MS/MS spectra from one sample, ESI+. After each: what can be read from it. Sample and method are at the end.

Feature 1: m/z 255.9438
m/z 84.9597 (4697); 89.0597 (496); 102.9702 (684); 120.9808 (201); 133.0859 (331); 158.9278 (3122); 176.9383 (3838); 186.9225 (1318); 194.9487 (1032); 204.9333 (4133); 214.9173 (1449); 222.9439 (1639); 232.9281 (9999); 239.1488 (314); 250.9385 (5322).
Likely inorganic or metal-containing ion. tR 0.3 min.

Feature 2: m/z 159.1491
m/z 56.9652 (334); 57.0339 (361); 69.0702 (467) "C5H9+ (C3H10N2O lost)"; 72.9373 (676); 74.0603 (293); 84.9598 (5239); 85.9631 (356); 86.0601 (1388) "C4H8NO+ (C4H11N lost)"; 86.0965 (9999) "C5H12N+ (C3H7NO lost)"; 86.9557 (216); 87.0997 (254); 90.9477 (554); 97.0076 (503); 100.0756 (536) "C5H10NO+ (C3H9N lost)"; 102.9702 (1291); 103.1229 (430) "C5H15N2+ (C3H4O lost)"; 106.9919 (456); 112.1120 (386); 113.9637 (4880); 120.9808 (430); 125.0025 (1098); 128.0192 (395); 131.9742 (2319); 141.9586 (310); 142.1226 (4860) "C8H16NO+ (NH3 lost)"; 143.1262 (232); 149.9845 (203); 159.1492 (4633) "C8H19N2O+ (precursor)".
[M+H]+ of C8H18N2O; best candidate, uncertain: C3:0 Cadaverine, CCC(=O)NCCCCCN. tR 0.3 min.
Candidates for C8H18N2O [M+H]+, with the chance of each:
- C3:0 Cadaverine, CCC(=O)NCCCCCN, p=0.61
- none of these, p=0.39

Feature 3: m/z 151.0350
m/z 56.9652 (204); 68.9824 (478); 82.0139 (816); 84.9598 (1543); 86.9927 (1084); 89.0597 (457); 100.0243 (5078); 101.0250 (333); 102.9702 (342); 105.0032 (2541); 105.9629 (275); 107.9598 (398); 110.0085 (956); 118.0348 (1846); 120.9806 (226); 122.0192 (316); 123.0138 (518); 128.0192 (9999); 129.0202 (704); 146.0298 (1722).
Likely magnesium adduct ion: MgC5H7N2O2+. This scan alone may not settle the call. tR 0.3 min.

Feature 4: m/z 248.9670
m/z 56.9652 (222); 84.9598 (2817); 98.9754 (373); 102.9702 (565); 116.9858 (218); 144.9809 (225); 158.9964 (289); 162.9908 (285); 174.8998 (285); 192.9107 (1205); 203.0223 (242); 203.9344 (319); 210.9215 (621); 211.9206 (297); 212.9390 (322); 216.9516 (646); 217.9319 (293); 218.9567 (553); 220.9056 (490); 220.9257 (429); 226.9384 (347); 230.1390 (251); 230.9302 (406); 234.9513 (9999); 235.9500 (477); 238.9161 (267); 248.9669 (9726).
Likely inorganic or metal-containing ion. tR 0.3 min.

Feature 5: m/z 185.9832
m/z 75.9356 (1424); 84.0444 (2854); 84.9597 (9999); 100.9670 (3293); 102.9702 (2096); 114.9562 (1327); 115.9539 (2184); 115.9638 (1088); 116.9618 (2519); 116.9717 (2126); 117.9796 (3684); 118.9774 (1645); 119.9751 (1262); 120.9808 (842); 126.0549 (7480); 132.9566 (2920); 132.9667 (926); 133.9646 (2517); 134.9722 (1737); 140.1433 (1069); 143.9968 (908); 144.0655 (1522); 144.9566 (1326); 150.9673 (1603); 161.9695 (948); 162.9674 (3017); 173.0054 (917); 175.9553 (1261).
Likely inorganic or metal-containing ion. tR 0.3 min.

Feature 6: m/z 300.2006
m/z 71.0857 (202); 81.0700 (438) "C6H9+"; 84.9594 (709); 89.0597 (9999) "C4H9O2+ (piece *CCOCCO)"; 133.0859 (4995) "C6H13O3+ (piece *CCOCCOCCO)"; 158.9284 (361); 176.9380 (409); 177.1121 (1831); 186.9230 (379); 195.1226 (305); 204.9335 (1216); 222.9441 (414); 230.9296 (1368); 232.9285 (1130); 239.1494 (347); 248.9399 (4250); 249.9397 (559); 250.9380 (668); 266.9514 (547); 276.9534 (555); 282.9055 (348); 283.1746 (4248) "C12H27O7+ (NH3 lost)"; 286.9322 (1056); 288.8921 (336).
[M+NH4]+ of C12H26O7, probably Hexaethylene glycol, OCCOCCOCCOCCOCCOCCO. tR 0.3 min.
Candidates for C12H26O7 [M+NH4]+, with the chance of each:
- Hexaethylene glycol, OCCOCCOCCOCCOCCOCCO, p=0.82
- none of these, p=0.18

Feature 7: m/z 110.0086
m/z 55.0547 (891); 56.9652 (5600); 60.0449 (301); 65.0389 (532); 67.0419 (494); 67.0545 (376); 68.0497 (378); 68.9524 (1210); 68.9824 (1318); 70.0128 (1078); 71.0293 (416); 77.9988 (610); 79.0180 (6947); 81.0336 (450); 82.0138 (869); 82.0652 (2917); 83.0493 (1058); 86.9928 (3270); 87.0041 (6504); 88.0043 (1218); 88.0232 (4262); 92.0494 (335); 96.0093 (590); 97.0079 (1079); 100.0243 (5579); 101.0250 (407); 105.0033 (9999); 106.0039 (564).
Likely magnesium adduct ion: MgC3H4NO2+. tR 0.3 min.

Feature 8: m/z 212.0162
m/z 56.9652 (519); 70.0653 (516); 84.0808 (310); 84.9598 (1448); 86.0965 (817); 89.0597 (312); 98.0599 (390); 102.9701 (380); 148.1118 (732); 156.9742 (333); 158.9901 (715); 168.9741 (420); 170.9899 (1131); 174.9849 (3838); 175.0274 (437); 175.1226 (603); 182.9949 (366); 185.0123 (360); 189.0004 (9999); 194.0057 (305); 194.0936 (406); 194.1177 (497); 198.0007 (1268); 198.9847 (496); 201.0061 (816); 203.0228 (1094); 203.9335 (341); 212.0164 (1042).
Likely calcium adduct ion: CaC6H10N3OS+. tR 0.3 min.

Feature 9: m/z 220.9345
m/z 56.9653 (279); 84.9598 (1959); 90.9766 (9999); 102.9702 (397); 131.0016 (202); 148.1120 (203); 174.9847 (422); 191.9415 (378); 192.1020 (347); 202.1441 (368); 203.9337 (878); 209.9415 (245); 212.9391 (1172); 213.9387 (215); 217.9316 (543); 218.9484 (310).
Likely inorganic or metal-containing ion. tR 0.3 min.

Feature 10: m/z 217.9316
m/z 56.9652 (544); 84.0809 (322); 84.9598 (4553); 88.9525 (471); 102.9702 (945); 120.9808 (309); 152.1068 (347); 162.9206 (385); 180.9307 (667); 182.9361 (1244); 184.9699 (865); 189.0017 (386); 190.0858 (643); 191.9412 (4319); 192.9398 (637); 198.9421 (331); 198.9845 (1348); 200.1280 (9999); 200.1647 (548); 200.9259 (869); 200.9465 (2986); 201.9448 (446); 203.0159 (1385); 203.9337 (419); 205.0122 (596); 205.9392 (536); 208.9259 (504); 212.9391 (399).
Likely inorganic or metal-containing ion. tR 0.3 min.

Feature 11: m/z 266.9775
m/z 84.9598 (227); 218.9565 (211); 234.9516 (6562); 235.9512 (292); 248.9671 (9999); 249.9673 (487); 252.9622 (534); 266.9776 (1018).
Likely inorganic or metal-containing ion. tR 0.3 min.

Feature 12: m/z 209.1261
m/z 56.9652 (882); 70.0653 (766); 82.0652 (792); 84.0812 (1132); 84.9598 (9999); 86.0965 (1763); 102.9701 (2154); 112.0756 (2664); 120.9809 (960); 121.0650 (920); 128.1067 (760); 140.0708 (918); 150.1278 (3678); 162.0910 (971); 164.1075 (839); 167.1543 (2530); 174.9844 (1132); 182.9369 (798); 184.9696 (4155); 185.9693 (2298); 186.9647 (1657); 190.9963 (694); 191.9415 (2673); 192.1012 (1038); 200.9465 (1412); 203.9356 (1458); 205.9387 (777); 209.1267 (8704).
Composition C9H18N2NaO2+; not identified further. Another ion of the same compound would help confirm this. Some main peaks are unassigned, so the spectrum may be mixed. tR 0.3 min.

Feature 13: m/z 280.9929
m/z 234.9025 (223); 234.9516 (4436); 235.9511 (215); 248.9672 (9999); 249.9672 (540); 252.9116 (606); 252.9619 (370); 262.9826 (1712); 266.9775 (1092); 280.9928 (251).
Likely inorganic or metal-containing ion. tR 0.4 min.

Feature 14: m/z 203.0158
m/z 56.9652 (419); 84.0445 (411); 84.9597 (1000); 86.0964 (609); 102.9705 (277); 112.1120 (217); 126.0548 (629); 129.1387 (318); 154.9952 (215); 156.1749 (452); 156.9745 (224); 157.0172 (228); 158.9900 (776) "C3H4NaO6+ (C2H4O lost)"; 170.9898 (1218) "C4H4NaO6+ (CH4O lost)"; 173.0056 (1471) "C4H6NaO6+ (CH2O lost)"; 174.9848 (2240) "C3H4NaO7+ (C2H4 lost)"; 175.0274 (341); 182.9369 (311); 184.1332 (3921); 184.9706 (544); 185.0055 (1865) "C5H6NaO6+ (H2O lost)"; 185.1369 (833); 189.0004 (9999) "C4H6NaO7+ (CH2 lost)"; 190.0001 (284); 191.9415 (762); 193.9458 (384); 200.9463 (569); 203.0161 (7856) "C5H8NaO7+ (precursor)".
Ion formula probably C5H8NaO7+. This spectrum alone may not be enough to confirm it. tR 0.4 min.
Candidates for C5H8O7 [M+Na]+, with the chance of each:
- arabinaric acid, O=C(O)C(O)C(O)C(O)C(=O)O, p=0.24
- 2,3-dihydroxy-4-methylperoxy-4-oxobutanoic acid, COOC(=O)C(O)C(O)C(=O)O, p=0.04
- none of these, p=0.72

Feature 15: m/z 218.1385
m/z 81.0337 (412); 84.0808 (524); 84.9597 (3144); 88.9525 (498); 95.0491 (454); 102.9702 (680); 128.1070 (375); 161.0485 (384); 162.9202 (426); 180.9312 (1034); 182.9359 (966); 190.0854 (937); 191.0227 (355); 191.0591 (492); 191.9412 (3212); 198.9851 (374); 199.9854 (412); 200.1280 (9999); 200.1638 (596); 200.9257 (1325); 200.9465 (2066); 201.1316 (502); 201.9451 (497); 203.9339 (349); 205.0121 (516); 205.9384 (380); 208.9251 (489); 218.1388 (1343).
Ion formula probably C10H20NO4+. tR 0.4 min.

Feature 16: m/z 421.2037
m/z 62.9850 (406); 93.0767 (397); 227.2014 (4028) "C14H27O2+"; 380.9034 (3674); 421.2046 (9999) "C17H34NaO10+ (precursor)".
Ion C17H34NaO10+, likely [M+Na]+ of C17H34O10; structure open. Another ion of the same compound would help confirm this. tR 0.4 min.

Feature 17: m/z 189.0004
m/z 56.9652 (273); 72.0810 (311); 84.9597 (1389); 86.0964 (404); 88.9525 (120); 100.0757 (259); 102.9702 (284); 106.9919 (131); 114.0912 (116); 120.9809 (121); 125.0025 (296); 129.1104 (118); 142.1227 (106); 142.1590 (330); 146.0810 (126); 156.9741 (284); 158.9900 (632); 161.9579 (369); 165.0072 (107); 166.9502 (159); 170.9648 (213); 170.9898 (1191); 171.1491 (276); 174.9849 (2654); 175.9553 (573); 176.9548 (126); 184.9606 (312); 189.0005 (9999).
Likely calcium adduct ion: CaC4H9N2O2S+. tR 0.4 min.

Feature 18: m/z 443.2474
m/z 60.0868 (468); 73.0287 (9999) "C3H5O2+"; 87.0439 (659) "C4H7O2+"; 89.0597 (8588) "C4H9O2+"; 93.0153 (565); 133.0861 (4555) "C6H13O3+"; 133.9525 (515); 266.7444 (567); 414.8398 (948).
Ion C19H39O11+, likely [M+H]+ of C19H38O11; structure open. tR 0.4 min.
Candidates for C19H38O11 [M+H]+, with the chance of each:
- O=COCCOCCOCCOCCOCCOCCOCCOCCOCCO (in silico), p=0.17
- O=C(O)CCOCCOCCOCCOCCOCCOCCOCCOCCO, p=0.05
- none of these, p=0.78

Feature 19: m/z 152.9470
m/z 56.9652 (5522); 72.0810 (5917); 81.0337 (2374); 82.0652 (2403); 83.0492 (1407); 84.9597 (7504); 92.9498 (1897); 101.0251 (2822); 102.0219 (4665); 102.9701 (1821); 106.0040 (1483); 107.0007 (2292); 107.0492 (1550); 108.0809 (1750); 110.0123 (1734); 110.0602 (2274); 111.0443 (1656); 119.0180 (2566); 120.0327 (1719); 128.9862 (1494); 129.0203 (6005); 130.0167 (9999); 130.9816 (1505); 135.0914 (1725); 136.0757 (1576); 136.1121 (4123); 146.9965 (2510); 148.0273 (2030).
No confident match or formula. tR 0.4 min.

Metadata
Instrument: Q Exactive
Study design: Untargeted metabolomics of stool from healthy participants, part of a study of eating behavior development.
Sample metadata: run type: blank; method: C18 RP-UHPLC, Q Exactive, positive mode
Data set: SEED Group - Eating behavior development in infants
Tags: Metabolomics
